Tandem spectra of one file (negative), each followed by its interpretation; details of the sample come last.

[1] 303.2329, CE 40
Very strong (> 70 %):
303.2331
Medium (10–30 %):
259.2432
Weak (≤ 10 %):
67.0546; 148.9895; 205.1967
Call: Likely formula C20H32O2 ([M-H]-, ion C20H31O2-). Class: Fatty Acyls. Estimated probability 0.92. tR 466 s.
Peak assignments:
  m/z 303.2331 precursor
  m/z 259.2432 C19H31- loss of CO2
  m/z 205.1967 C15H25- loss of C5H6O2
  m/z 67.0546 C5H7-

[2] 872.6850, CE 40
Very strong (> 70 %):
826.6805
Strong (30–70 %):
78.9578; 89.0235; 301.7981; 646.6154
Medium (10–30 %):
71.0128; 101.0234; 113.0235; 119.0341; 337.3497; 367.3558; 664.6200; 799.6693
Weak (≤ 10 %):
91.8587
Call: Composition C49H94NO11-; not identified further. tR 469 s.

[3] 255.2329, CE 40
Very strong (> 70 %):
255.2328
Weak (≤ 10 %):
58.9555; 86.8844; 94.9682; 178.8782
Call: Ion formula probably C16H31O2-. May be an in-source fragment. tR 468 s.

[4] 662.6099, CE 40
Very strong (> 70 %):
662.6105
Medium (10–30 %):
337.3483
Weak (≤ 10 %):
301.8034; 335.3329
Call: Ion formula probably C42H80NO4-. tR 466 s.

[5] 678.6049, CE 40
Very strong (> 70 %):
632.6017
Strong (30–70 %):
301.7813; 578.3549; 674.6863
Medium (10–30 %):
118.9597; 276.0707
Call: Ion formula probably C42H80NO5-. Some main peaks are unassigned, so the spectrum may be mixed. tR 469 s.

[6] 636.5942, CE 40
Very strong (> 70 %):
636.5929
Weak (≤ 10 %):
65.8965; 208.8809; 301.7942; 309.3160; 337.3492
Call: Likely the lipid Cer 40:1;O3 (C40H79NO4, [M-H]-). tR 467 s.

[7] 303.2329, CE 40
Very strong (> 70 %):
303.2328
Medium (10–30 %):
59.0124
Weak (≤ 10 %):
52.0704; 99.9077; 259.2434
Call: Composition C20H31O2-; not identified further. This scan alone may not settle the call. tR 474 s.

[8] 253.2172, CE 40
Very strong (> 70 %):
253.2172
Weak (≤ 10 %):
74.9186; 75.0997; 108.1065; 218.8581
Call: Ion formula probably C16H29O2-. May be an in-source fragment. tR 465 s.

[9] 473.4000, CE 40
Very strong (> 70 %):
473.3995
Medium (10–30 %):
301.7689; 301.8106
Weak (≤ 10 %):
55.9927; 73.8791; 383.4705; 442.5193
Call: Ion formula probably C31H53O3-. This scan alone may not settle the call. tR 466 s.

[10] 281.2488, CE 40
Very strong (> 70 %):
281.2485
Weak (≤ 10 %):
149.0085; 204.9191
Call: Ion formula probably C18H33O2-. This scan alone may not settle the call. tR 467 s.

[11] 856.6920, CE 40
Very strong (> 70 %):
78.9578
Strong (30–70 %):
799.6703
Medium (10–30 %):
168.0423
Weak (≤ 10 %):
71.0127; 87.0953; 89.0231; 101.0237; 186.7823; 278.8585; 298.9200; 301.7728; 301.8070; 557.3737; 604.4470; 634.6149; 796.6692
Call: Composition C49H94NO10-; not identified further. This scan alone may not settle the call. Some main peaks are unassigned, so the spectrum may be mixed. tR 466 s.

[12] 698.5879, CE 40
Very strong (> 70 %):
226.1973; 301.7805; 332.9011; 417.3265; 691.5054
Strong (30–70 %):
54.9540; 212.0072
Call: Composition C42H81ClNO4-; not identified further. Another ion of the same compound would help confirm this. Some main peaks are unassigned, so the spectrum may be mixed. tR 470 s.

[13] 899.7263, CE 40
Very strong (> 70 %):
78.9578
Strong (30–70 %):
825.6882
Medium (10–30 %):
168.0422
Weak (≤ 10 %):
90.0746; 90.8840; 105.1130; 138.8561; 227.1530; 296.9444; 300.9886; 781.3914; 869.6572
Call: Composition C51H100N2O8P-; not identified further. tR 474 s.

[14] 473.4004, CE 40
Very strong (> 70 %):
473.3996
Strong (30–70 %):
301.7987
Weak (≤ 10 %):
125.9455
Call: Ion formula probably C31H53O3-. This scan alone may not settle the call. tR 473 s.

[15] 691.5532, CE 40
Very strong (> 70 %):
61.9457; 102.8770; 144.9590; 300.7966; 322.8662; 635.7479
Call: Likely inorganic or metal-containing ion. Estimated probability 0.65. tR 464 s.

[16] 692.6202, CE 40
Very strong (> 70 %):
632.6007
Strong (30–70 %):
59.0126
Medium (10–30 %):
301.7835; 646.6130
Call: Composition C43H82NO5-; not identified further. The spectrum may be mixed. tR 468 s.

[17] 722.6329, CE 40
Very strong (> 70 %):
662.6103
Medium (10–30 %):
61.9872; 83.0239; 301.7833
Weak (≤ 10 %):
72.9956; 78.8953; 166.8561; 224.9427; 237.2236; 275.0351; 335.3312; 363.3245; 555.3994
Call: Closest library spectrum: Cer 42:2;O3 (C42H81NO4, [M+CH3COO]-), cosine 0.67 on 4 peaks; too weak to name it. No confident formula. Precursor loses C2H4O2 to 662.6103. tR 465 s.

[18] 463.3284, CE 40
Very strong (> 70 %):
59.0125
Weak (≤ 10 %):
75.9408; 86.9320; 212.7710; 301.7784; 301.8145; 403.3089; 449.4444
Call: Ion formula probably C24H47O8-. This scan alone may not settle the call. tR 472 s.

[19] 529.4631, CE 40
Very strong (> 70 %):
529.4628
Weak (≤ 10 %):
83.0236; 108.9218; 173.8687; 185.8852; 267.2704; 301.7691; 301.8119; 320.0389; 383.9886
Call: Ion formula probably C35H61O3-. This scan alone may not settle the call. tR 472 s.

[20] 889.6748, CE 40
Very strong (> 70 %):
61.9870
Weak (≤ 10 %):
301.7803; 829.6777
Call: Composition C49H95NO10P-; not identified further. The selected precursor is its M+1 isotope peak. tR 471 s.

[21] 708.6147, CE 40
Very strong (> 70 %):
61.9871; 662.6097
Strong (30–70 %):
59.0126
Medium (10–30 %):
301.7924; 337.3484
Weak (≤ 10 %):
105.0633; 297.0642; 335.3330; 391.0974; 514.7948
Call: Composition C43H82NO6-; not identified further. The spectrum may be mixed. tR 467 s.

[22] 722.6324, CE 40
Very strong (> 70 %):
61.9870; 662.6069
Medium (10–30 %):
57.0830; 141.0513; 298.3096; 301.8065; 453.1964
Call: Ion formula probably C44H84NO6-. tR 474 s.

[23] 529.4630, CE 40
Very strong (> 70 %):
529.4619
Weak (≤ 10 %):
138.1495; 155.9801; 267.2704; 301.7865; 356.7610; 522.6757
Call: Ion formula probably C35H61O3-. This scan alone may not settle the call. tR 467 s.

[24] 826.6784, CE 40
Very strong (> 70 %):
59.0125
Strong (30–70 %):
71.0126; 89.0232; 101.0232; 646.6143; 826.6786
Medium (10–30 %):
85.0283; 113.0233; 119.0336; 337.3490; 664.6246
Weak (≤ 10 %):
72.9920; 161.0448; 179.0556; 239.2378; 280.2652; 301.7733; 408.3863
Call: Composition C48H92NO9-; not identified further. Another ion of the same compound would help confirm this. tR 469 s.

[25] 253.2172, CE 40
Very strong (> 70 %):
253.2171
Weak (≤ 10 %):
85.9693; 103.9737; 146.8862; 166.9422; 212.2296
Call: Ion formula probably C16H29O2-. May be an in-source fragment. tR 470 s.

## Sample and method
Species: Homo sapiens; Rickettsia parkeri
Acquired on: Thermo Q Exactive HF hybrid Orbitrap
Strain: A549
Time: 4 days
Material: A549 cells
Treatment: Rickettsia parkeri infection
Dataset: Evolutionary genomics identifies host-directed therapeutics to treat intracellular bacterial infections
